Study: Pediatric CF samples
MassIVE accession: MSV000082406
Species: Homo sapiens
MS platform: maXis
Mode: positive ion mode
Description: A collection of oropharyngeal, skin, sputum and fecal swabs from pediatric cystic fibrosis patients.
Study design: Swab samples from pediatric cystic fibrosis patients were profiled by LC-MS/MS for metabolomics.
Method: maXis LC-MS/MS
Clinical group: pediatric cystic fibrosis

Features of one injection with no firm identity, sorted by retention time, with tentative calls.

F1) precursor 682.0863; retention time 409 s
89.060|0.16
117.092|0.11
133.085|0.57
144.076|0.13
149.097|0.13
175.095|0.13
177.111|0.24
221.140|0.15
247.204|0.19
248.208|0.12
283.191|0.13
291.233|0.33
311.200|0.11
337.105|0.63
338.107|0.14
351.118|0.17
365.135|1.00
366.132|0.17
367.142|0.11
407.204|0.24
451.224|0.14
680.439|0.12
Small ions: 144.076 C5H10N3O2+, 89.060 C4H9O2+.

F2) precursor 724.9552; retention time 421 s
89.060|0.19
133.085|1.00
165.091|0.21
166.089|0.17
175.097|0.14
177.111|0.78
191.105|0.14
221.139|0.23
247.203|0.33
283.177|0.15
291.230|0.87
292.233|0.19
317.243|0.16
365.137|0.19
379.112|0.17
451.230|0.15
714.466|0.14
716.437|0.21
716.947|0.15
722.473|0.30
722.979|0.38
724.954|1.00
Small ions: 165.091 C10H13O2+, 89.060 C4H9O2+.

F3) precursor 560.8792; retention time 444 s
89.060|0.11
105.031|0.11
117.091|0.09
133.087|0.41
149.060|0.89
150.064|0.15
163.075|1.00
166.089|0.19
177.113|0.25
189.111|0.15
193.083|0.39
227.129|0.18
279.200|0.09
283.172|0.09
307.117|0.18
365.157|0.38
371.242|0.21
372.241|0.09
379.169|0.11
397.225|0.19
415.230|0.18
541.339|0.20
Small ions: 117.091 C6H13O2+, 89.060 C4H9O2+.
